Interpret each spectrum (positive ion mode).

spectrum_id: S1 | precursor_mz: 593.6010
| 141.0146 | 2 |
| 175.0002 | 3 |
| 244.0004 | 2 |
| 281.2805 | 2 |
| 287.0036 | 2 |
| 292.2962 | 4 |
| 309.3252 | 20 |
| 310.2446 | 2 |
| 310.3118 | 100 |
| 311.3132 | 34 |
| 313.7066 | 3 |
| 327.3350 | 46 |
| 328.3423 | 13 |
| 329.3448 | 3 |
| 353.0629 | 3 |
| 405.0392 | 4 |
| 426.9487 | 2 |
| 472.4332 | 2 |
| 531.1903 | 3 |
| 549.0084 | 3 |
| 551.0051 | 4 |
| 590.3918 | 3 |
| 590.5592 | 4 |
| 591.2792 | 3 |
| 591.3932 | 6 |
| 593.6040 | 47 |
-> Ion formula probably C38H77N2O2+. The call may need more than this one scan. (p = 0.65). Observed at 9.7 min.
Fragment ions: 309.3252 = C20H41N2+; 310.3118 = C20H40NO+; 327.3350 = C20H43N2O+
Candidates for C38H76N2O2 [M+H]+, with the chance of each: CCCCCCCCCCCCCCCCCC(=O)NCCNC(=O)CCCCCCCCCCCCCCCCC, p=0.41; none of these, p=0.59

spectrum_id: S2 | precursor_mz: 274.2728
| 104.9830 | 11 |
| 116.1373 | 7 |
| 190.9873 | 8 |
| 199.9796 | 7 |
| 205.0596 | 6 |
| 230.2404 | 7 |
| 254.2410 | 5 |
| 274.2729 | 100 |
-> Ion formula probably C16H36NO2+. A better scan would help confirm this. Observed at 9.8 min.

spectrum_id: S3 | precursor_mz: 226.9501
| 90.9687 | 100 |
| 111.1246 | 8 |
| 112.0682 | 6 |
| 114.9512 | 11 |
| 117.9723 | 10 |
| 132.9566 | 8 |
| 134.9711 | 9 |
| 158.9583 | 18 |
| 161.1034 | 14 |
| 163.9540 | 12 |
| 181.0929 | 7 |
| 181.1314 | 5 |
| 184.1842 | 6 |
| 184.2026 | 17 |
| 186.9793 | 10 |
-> Ion formula probably C5H7O4S3+. A better scan would help confirm this. Some main peaks are unassigned, so the spectrum may be mixed. Observed at 9.9 min.

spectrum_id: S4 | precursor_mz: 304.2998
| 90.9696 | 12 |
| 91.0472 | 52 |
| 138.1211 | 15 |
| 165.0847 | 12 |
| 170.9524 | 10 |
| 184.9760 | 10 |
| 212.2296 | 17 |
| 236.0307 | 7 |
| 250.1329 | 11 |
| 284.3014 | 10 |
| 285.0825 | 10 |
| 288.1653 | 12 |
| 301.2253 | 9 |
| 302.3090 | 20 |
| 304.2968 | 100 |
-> Ion formula probably C21H38N+. A better scan would help confirm this. Some main peaks are unassigned, so the spectrum may be mixed. Observed at 10.0 min.

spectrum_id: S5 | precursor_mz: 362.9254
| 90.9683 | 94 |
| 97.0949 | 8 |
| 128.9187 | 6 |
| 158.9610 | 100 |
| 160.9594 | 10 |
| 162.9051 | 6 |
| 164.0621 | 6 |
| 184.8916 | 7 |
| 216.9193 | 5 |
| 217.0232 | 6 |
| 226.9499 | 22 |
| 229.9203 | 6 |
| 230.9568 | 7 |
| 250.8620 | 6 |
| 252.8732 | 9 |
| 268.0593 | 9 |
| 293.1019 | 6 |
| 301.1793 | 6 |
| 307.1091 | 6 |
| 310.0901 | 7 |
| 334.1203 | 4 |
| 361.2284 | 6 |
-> Likely inorganic or metal-containing ion. A better scan would help confirm this. (p = 0.78). Observed at 10.0 min.

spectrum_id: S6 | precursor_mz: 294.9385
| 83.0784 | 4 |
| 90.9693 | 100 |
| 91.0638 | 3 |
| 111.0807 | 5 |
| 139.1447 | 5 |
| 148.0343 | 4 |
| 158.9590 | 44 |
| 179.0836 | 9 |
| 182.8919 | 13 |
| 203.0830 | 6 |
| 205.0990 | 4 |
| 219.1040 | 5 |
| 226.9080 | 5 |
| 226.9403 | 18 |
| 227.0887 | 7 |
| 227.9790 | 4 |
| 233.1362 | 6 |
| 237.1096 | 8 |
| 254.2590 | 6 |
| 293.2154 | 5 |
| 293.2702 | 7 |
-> Ion formula probably C6H8NaO6S3+. This ion alone may not settle the call. Some main peaks are unassigned, so the spectrum may be mixed. Observed at 10.0 min.

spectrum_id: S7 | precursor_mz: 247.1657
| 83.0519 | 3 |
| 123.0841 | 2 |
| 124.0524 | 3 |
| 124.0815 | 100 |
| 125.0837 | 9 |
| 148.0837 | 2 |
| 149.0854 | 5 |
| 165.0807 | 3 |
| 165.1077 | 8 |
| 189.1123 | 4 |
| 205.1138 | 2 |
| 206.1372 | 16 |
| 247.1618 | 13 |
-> Ion formula probably C12H19N6+. A better scan would help confirm this. Some main peaks are unassigned, so the spectrum may be mixed. Observed at 10.0 min.

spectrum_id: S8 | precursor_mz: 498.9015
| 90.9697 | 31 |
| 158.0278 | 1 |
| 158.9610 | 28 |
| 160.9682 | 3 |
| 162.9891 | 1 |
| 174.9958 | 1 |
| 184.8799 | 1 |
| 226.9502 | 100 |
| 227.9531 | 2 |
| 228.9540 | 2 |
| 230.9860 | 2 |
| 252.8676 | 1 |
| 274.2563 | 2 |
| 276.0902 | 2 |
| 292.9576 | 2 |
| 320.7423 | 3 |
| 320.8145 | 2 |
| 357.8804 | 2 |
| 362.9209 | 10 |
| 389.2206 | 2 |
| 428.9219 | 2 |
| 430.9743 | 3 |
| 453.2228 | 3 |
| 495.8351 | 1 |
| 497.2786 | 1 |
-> Likely inorganic or metal-containing ion. (p = 0.80). Observed at 10.0 min.

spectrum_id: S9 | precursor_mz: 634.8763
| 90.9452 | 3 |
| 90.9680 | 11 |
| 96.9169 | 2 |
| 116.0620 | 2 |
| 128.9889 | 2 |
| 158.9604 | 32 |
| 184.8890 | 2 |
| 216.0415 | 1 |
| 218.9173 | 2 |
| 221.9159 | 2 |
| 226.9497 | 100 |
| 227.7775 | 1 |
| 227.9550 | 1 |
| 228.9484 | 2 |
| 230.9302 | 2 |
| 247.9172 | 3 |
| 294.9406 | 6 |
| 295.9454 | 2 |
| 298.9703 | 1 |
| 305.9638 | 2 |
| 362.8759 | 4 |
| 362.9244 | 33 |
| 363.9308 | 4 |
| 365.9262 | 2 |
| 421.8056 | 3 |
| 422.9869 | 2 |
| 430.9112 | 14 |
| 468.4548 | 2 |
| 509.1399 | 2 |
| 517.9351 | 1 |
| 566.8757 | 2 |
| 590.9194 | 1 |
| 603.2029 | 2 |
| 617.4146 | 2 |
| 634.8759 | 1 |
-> Likely inorganic or metal-containing ion. (p = 0.80). Observed at 10.0 min.

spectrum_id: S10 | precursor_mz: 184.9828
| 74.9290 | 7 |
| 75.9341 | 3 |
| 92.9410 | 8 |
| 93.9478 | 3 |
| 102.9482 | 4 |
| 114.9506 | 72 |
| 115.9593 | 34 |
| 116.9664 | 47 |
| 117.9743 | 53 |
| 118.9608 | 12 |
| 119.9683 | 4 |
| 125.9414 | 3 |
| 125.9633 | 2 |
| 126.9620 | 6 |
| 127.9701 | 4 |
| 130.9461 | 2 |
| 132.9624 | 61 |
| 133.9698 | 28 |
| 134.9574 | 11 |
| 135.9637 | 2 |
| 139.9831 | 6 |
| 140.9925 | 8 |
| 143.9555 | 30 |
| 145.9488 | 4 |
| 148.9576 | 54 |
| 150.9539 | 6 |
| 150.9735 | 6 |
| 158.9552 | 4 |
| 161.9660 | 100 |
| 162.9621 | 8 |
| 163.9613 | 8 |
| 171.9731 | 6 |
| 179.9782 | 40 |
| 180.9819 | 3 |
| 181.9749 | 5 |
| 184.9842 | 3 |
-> Likely inorganic or metal-containing ion. (p = 0.80). Observed at 10.0 min.

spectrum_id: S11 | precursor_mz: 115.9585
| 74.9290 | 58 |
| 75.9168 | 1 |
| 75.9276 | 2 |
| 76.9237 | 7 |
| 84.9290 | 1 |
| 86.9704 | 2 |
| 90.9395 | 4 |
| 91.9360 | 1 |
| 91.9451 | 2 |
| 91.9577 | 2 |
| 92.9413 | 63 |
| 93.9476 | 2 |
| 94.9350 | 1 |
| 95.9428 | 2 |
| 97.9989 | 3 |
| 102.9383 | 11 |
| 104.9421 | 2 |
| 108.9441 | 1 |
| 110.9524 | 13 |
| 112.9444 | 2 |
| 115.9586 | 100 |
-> Likely inorganic or metal-containing ion. (p = 0.80). Observed at 10.1 min.

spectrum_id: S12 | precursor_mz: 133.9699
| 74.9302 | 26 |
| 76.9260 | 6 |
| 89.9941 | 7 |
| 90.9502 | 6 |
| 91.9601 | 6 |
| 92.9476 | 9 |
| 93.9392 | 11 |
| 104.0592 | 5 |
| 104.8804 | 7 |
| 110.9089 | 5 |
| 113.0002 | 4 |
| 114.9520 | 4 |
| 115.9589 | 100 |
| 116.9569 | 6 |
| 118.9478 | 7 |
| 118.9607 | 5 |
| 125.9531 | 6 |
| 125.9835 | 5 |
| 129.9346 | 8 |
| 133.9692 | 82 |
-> Likely inorganic or metal-containing ion. (p = 0.80). Observed at 10.1 min.

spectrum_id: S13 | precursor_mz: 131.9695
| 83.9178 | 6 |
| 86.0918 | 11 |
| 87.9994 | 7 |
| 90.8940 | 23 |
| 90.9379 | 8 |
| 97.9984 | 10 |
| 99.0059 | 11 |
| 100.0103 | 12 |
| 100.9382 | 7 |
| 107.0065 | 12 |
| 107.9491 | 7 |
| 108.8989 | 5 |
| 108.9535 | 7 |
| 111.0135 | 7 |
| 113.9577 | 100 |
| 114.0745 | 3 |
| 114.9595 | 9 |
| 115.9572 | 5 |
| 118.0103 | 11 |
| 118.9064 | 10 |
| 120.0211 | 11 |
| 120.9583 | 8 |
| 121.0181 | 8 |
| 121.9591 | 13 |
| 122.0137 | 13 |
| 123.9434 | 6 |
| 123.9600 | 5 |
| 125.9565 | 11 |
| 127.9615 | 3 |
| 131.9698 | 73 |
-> Likely inorganic or metal-containing ion. A better scan would help confirm this. (p = 0.78). Observed at 10.1 min.

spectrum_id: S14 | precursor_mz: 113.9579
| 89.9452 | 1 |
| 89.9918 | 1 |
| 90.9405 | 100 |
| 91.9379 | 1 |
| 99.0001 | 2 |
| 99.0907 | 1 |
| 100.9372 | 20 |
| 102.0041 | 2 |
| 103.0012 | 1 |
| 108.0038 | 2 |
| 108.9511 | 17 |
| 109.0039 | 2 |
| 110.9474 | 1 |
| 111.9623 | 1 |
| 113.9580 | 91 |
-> Likely inorganic or metal-containing ion. A better scan would help confirm this. (p = 0.72). Observed at 10.1 min.

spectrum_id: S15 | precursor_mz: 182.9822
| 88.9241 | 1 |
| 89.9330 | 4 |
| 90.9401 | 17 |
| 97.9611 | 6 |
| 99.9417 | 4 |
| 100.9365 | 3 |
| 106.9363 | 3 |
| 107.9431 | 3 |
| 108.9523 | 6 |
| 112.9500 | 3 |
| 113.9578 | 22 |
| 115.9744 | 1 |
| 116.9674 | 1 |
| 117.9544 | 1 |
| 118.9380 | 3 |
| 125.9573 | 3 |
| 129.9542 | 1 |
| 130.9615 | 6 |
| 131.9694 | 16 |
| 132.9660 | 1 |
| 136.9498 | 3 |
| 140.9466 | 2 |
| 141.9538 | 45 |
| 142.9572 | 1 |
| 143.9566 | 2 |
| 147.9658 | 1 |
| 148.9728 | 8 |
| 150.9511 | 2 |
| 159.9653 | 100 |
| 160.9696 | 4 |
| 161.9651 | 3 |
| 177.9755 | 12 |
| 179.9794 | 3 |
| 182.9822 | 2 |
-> Likely inorganic or metal-containing ion. (p = 0.80). Observed at 10.1 min.

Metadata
Species named by the depositors: Homo sapiens
Mass spectrometer: maXis
This injection: medium: tryptic soy broth; method: C18 reverse phase, positive ESI, maXis Impact HD; setting: aerobic; strain: Streptococcus gallolyticus TX20005; extract: SPE, 100% methanol elution; material: culture supernatant
Study: HMP cultures full set
Keywords: bacteria, cultures, gut
